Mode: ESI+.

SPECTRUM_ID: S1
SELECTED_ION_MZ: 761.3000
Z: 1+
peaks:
[148.0040, 9]
[227.1176, 7] = C14H15N2O+
[241.1337, 14] = C15H17N2O+
[253.1331, 7] = C16H17N2O+
[269.1284, 7] = C16H17N2O2+
[279.1125, 9] = C17H15N2O2+
[280.1156, 8]
[287.1387, 10] = C16H19N2O3+
[297.1228, 100] = C17H17N2O3+
[298.1260, 69]
[299.1381, 44] = C17H19N2O3+
[300.1411, 10]
[339.1342, 16] = C19H19N2O4+
[340.1375, 10]
[474.1579, 6]
[475.1711, 17] = C23H27N2O9+
[524.2374, 5] = C28H34N3O7+
[584.2587, 18]
Call: C39H45N4O12+; most likely C39H44N4O12 as [M+H]+. No structure assigned. Likely class: Tetrapyrroles and derivatives. Confidence 0.76. tR 3.0 min.
Ranked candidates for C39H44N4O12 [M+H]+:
- Bilirubin glucuronide, C=CC1=C(C)C(=Cc2[nH]c(Cc3[nH]c(C=C4NC(=O)C(C)=C4C=C)c(C)c3CCC(=O)O)c(CCC(=O)OC3OC(C(=O)O)C(O)C(O)C3O)c2C)NC1=O 22%
- mono(glucosyluronic acid)bilirubin, C=CC1=C(C)C(=Cc2[nH]c(Cc3[nH]c(C=C4NC(=O)C(C)=C4C=C)c(C)c3CCC(=O)OC3OC(C(=O)O)C(O)C(O)C3O)c(CCC(=O)O)c2C)NC1=O 11%
- C=CC1=C(C)C(=Cc2[nH]c(Cc3[nH]c(C=C4NC(=O)C(C)=C4C=C)c(C)c3CCC(=O)O)c(CCC(=O)OC3C(O)OC(C(=O)O)C(O)C3O)c2C)NC1=O 5%
- C=CC1=C(C)C(=Cc2[nH]c(Cc3[nH]c(C=C4NC(=O)C(C)=C4C=C)c(C)c3CCC(=O)OC3C(O)C(O)OC(C(=O)O)C3O)c(CCC(=O)O)c2C)NC1=O 4%
- C=CC1=CC(=CC2=NC(=Cc3c(CCC(=O)O)c(C)c(C=C4NC(=O)C(C)C4=CC)n3C3OC(C(=O)O)C(O)C(O)C3O)C(CCC(=O)CO)=C2C)NC1=O (in silico) 3%
- not listed 55%

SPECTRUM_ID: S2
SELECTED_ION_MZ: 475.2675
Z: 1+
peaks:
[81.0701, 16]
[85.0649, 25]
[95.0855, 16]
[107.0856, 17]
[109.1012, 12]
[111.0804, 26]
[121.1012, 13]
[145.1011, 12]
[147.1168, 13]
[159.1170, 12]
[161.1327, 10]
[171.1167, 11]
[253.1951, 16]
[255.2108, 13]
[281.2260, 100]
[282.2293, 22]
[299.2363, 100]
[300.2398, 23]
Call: Mass differences fit C6H8O6 to 299.2363. Fragments with one fitting formula: 171.1167 C13H15+, 161.1327 C12H17+, 159.1170 C12H15+, 147.1168 C11H15+, 145.1011 C11H13+, 121.1012 C9H13+, 109.1012 C8H13+, 107.0856 C8H11+, 95.0855 C7H11+, 81.0701 C6H9+. tR 2.9 min.

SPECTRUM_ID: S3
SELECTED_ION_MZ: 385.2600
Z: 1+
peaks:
[67.0546, 64] = C5H7+
[71.0858, 46] = C5H11+
[81.0700, 61] = C6H9+
[85.0285, 43] = C4H5O2+
[93.0699, 60] = C7H9+
[95.0855, 57] = C7H11+
[99.0804, 47] = C6H11O+
[107.0855, 51] = C8H11+
[109.1012, 100] = C8H13+
[119.0856, 43] = C9H11+
[125.0961, 57] = C8H13O+
[173.1175, 55] = C9H17O3+
[193.1222, 47] = C12H17O2+ (C9H20O4 lost)
[229.1431, 44] = C12H21O4+ (C9H16O2 lost)
[293.2110, 75] = C18H29O3+ (C3H8O3 lost)
[333.2052, 49] = C20H29O4+ (CH8O2 lost)
[351.2166, 95] = C20H31O5+ (CH6O lost)
[385.2585, 44] = C21H37O6+ (precursor)
Call: Tentatively the lipid MG 18:3;O2 (C21H36O6, [M+H]+). Confidence 0.59. tR 2.9 min.

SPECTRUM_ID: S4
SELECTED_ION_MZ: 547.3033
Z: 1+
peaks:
[76.0396, 23] = C2H6NO2+
[81.0701, 6] = C6H9+
[95.0856, 6] = C7H11+
[107.0856, 8] = C8H11+
[121.1012, 6] = C9H13+
[135.1170, 6] = C10H15+
[147.1168, 7] = C11H15+
[149.1326, 6] = C11H17+
[158.0813, 15] = C7H12NO3+
[161.1326, 8] = C12H17+
[175.1481, 9] = C13H19+
[201.1637, 13] = C15H21+
[215.1796, 8] = C16H23+
[321.2574, 11]
[339.2686, 15] = C24H35O+
[414.3004, 100]
[415.3037, 32]
[432.3110, 9]
Call: [M+NH4]+ of C26H43NO8S; a weak lead is CC(CCC(=O)NCC(=O)O)C1CCC2C3C(O)CC4CC(OS(=O)(=O)O)CCC4(C)C3CCC12C or something close to it. Likely class: Steroids and steroid derivatives. Confidence 0.51. tR 3.0 min.
Ranked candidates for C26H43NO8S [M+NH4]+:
- CC(CCC(=O)NCC(=O)O)C1CCC2C3C(O)CC4CC(OS(=O)(=O)O)CCC4(C)C3CCC12C 21%
- glycodeoxycholic acid 3-sulfate, CC(CCC(=O)NCC(=O)O)C1CCC2C3CCC4CC(OS(=O)(=O)O)CCC4(C)C3CC(O)C12C 5%
- glycochenodeoxycholic acid 7-sulfate, CC(CCC(=O)NCC(=O)O)C1CCC2C3C(OS(=O)(=O)O)CC4CC(O)CCC4(C)C3CCC12C 3%
- not listed 71%

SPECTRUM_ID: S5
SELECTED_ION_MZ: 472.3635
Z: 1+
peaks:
[81.0701, 13] = C6H9+
[93.0699, 8] = C7H9+
[95.0856, 10] = C7H11+
[107.0855, 9] = C8H11+
[109.1012, 8] = C8H13+
[145.0859, 29] = C7H13O3+
[145.1011, 10] = C11H13+
[159.1169, 10] = C12H15+
[161.1326, 8] = C12H17+
[213.1640, 10] = C16H21+
[227.1799, 10] = C17H23+
[253.1950, 21] = C19H25+
[365.2840, 10]
[383.2946, 15] = C26H39O2+ (H11NO4 lost)
[401.3052, 100] = C26H41O3+ (H9NO3 lost)
[402.3088, 31]
[419.3159, 38] = C26H43O4+ (2 H2O + NH3 lost)
[420.3195, 12]
Call: C26H50NO6+; most likely C26H46O6 as [M+NH4]+. No structure assigned. Likely class: Steroids and steroid derivatives. Confidence 0.88. tR 2.9 min.
Ranked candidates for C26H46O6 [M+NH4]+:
- 27-Norcholestanehexol, CC(CCC(O)C(O)CO)C1CCC2C3C(O)CC4CC(O)CCC4(C)C3CC(O)C12C 44%
- not listed 56%

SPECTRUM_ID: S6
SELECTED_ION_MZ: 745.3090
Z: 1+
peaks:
[204.0865, 1]
[227.1181, 2]
[237.1023, 2]
[238.1101, 1]
[251.1181, 1]
[253.1339, 3]
[269.1282, 3]
[271.1072, 2]
[279.1126, 4]
[285.1234, 2]
[297.1227, 100] = C17H17N2O3+
[298.1261, 16]
[299.1385, 7] = C17H19N2O3+
[300.1416, 1]
[339.1337, 1]
[523.2344, 1]
[583.2552, 41] = C33H35N4O6+ (C6H10O5 lost)
[584.2581, 13]
Call: Best ion formula, uncertain: C39H45N4O11+. Confidence 0.66. tR 3.0 min.

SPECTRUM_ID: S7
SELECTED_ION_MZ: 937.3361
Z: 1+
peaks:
[224.1074, 6] = C15H14NO+
[227.1180, 4]
[241.1336, 67] = C15H17N2O+
[242.1370, 10]
[281.1289, 5] = C17H17N2O2+
[299.1384, 85] = C17H19N2O3+
[300.1420, 14]
[301.1543, 5] = C17H21N2O3+
[337.2525, 6] = C24H33O+
[341.1502, 3]
[354.2791, 9] = C24H36NO+
[372.2900, 6] = C24H38NO2+
[414.3008, 4] = C26H40NO3+
[436.1856, 3]
[457.1609, 19]
[458.1608, 5]
[475.1714, 100]
[476.1741, 23]
Call: [M+H]+ of C45H52N4O18; a weak lead is Bilirubin diglucuronide, C=CC1=C(C)C(=Cc2[nH]c(Cc3[nH]c(C=C4NC(=O)C(C)=C4C=C)c(C)c3CCC(=O)OC3OC(C(=O)O)C(O)C(O)C3O)c(CCC(=O)OC3OC(C(=O)O)C(O)C(O)C3O)c2C)NC1=O or something close to it. Likely class: Tetrapyrroles and derivatives. Confidence 0.52. tR 3.0 min.
Ranked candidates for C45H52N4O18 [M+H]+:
- Bilirubin diglucuronide, C=CC1=C(C)C(=Cc2[nH]c(Cc3[nH]c(C=C4NC(=O)C(C)=C4C=C)c(C)c3CCC(=O)OC3OC(C(=O)O)C(O)C(O)C3O)c(CCC(=O)OC3OC(C(=O)O)C(O)C(O)C3O)c2C)NC1=O 27%
- C=CC1=C(C)C(=Cc2[nH]c(Cc3[nH]c(C=C4NC(=O)C(C)=C4C=C)c(C)c3CCC(=O)OC3C(O)C(O)OC(C(=O)O)C3O)c(CCC(=O)OC3C(O)C(O)OC(C(=O)O)C3O)c2C)NC1=O 3%
- not listed 70%

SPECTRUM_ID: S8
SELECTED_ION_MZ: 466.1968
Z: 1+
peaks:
[81.0701, 12] = C6H9+
[93.0698, 8] = C7H9+
[95.0856, 11] = C7H11+
[107.0855, 10] = C8H11+
[109.1012, 8] = C8H13+
[121.1011, 9] = C9H13+
[126.0219, 29]
[133.1010, 9] = C10H13+
[135.1167, 8] = C10H15+
[163.0867, 17] = C9H11N2O+
[285.1229, 23] = C16H17N2O3+ (C9H11NO3 lost)
[293.0590, 12]
[297.1225, 11] = C17H17N2O3+ (C8H11NO3 lost)
[304.1172, 26] = C16H18NO5+ (C9H10N2O lost)
[369.2424, 10]
[406.1754, 20] = C23H24N3O4+ (C2H4O2 lost)
[414.3018, 10]
[466.1969, 100] = C25H28N3O6+ (precursor)
Call: C25H28N3O6+; most likely C25H27N3O6 as [M+H]+. No structure assigned. Likely class: Tetrapyrroles and derivatives. A better scan would help confirm this. Confidence 0.89. tR 2.9 min.
Ranked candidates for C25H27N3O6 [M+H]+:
- Uroerythrin, C=CC1=C(C)C(=O)N=C1C=c1[nH]c(=Cc2[nH]c(O)c(C)c2CCC(=O)O)c(CCC(=O)O)c1C 24%
- C=CC1=C(C)C(=Cc2[nH]c(C=C3NC(=O)C(C)=C3CCC(=O)O)c(CCC(=O)O)c2C)NC1=O 20%
- not listed 56%

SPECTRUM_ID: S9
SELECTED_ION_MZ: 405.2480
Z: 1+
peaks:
[55.0548, 26] = C4H7+
[79.0545, 21] = C6H7+
[81.0701, 23] = C6H9+
[83.0857, 26] = C6H11+
[93.0698, 20] = C7H9+
[97.1013, 72] = C7H13+
[107.0856, 45] = C8H11+
[125.0961, 100] = C8H13O+
[131.0855, 27] = C10H11+
[149.0963, 52] = C10H13O+
[189.1121, 64] = C9H17O4+
[209.1170, 20] = C12H17O3+ (C8H20O5 lost)
[217.1435, 32] = C11H21O4+ (C9H16O4 lost)
[227.1273, 43] = C12H19O4+ (C8H18O4 lost)
[245.1380, 40] = C12H21O5+ (C8H16O3 lost)
[335.2374, 23]
[369.2270, 23] = C20H33O6+ (2 H2O lost)
[387.2382, 62] = C20H35O7+ (H2O lost)
Call: Best ion formula, uncertain: C20H37O8+. tR 3.0 min.

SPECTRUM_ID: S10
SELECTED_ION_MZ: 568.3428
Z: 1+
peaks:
[81.0700, 10] = C6H9+
[95.0857, 11] = C7H11+
[100.0758, 16] = C5H10NO+
[107.0855, 10] = C8H11+
[121.1014, 11] = C9H13+
[135.1171, 10] = C10H15+
[147.1168, 11] = C11H15+
[149.1326, 10] = C11H17+
[159.1169, 11] = C12H15+
[161.1327, 11] = C12H17+
[175.1480, 12] = C13H19+
[201.1638, 18] = C15H21+
[215.1797, 9] = C16H23+
[321.2578, 18]
[339.2684, 27] = C24H35O+
[356.2954, 100] = C24H38NO+
[357.2988, 26]
[374.3060, 14] = C24H40NO2+ (C6H10O7 lost)
Call: C30H50NO9+; most likely C30H49NO9 as [M+H]+. No structure assigned. Confidence 0.83. tR 3.0 min.
Ranked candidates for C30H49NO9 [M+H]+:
- CC(CCC(N)=O)C1CCC2C3C(O)CC4CC(OC5OC(C(=O)O)C(O)C(O)C5O)CCC4(C)C3CCC12C (in silico) 17%
- not listed 83%

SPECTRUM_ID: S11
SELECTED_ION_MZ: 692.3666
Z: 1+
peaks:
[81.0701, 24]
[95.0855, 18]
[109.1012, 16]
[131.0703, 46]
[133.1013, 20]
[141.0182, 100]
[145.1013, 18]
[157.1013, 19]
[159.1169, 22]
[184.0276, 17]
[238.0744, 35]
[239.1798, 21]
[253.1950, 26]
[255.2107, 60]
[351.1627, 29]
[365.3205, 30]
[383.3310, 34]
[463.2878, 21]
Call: Fragments with one fitting formula: 159.1169 C12H15+, 157.1013 C12H13+, 145.1013 C11H13+, 133.1013 C10H13+, 109.1012 C8H13+, 95.0855 C7H11+, 81.0701 C6H9+. tR 3.0 min.

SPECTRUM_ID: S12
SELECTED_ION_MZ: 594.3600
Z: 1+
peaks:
[81.0700, 5] = C6H9+
[84.0445, 22] = C4H6NO+
[95.0855, 4]
[98.0602, 3]
[126.0220, 5]
[126.0549, 82] = C6H8NO2+
[127.0586, 4]
[138.0550, 64] = C7H8NO2+
[139.0584, 4]
[144.0656, 12] = C6H10NO3+
[159.1169, 5] = C12H15+
[161.1327, 3]
[168.0656, 24] = C8H10NO3+
[186.0761, 24] = C8H12NO4+
[204.0867, 100] = C8H14NO5+
[205.0900, 7]
[355.2630, 6] = C24H35O2+
[415.3217, 4] = C27H43O3+ (C5H9NO6 lost)
Call: [M+H]+ of C32H51NO9; a weak lead is CC(=O)NC1C(OC2C=C3CC(O)CCC3(C)C3CCC4(C)C(C(C)CCC(=O)O)CCC4C23)OC(CO)C(O)C1O or something close to it. Likely class: Steroids and steroid derivatives. Confidence 0.51. tR 2.9 min.
Ranked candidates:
- CC(=O)NC1C(OC2C=C3CC(O)CCC3(C)C3CCC4(C)C(C(C)CCC(=O)O)CCC4C23)OC(CO)C(O)C1O as [M+H]+ 34%
- CC(=O)NC1C(OC2CCC3(C)C(C2)C(O)C(O)C2C4CCC(C(C)CCC(=O)O)C4(C)CCC23)OC(CO)C(O)C1O as [M+H-H2O]+ 8%
- not listed 58%

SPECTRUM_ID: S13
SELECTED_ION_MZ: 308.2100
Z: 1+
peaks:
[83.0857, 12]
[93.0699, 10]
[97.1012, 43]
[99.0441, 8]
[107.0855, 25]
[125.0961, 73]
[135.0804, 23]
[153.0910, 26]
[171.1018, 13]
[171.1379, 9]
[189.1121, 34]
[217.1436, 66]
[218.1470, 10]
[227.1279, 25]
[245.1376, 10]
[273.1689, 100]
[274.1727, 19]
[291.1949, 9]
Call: Fragments with one fitting formula: 107.0855 C8H11+, 97.1012 C7H13+, 93.0699 C7H9+, 83.0857 C6H11+. tR 2.9 min.

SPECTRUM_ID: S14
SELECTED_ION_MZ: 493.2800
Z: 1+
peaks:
[81.0701, 58] = C6H9+
[85.0649, 34] = C5H9O+
[93.0699, 39] = C7H9+
[95.0855, 46] = C7H11+
[107.0856, 34] = C8H11+
[109.1013, 38] = C8H13+
[111.0805, 37] = C7H11O+
[119.0857, 36] = C9H11+
[121.1011, 39] = C9H13+
[125.0962, 31] = C8H13O+
[133.1012, 40] = C10H13+
[147.1168, 34] = C11H15+
[165.0913, 34] = C10H13O2+
[281.2260, 80] = C21H29+
[287.1384, 50]
[299.2363, 98] = C21H31O+ (C6H10O7 lost)
[371.2582, 100] = C24H35O3+ (C3H6O5 lost)
[372.2624, 31]
Call: Best ion formula, uncertain: C27H41O8+. Confidence 0.69. tR 2.9 min.

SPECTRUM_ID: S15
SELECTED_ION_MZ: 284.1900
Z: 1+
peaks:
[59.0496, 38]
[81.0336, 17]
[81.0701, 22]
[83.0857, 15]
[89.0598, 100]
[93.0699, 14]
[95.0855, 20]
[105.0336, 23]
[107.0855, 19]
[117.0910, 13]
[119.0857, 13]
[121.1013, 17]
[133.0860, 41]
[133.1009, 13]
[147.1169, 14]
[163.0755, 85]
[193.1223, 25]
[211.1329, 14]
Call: Fragments with one fitting formula: 147.1169 C11H15+, 133.1009 C10H13+, 121.1013 C9H13+, 119.0857 C9H11+, 107.0855 C8H11+, 95.0855 C7H11+, 93.0699 C7H9+, 83.0857 C6H11+, 81.0701 C6H9+, 59.0496 C3H7O+. tR 3.0 min.

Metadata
Source: Homo sapiens
MS platform: Q Exactive
Sample metadata: time: day 8; method: C18 reverse phase, positive ESI, Q Exactive; material: feces; extract: ethanol-water (9:1)
Repository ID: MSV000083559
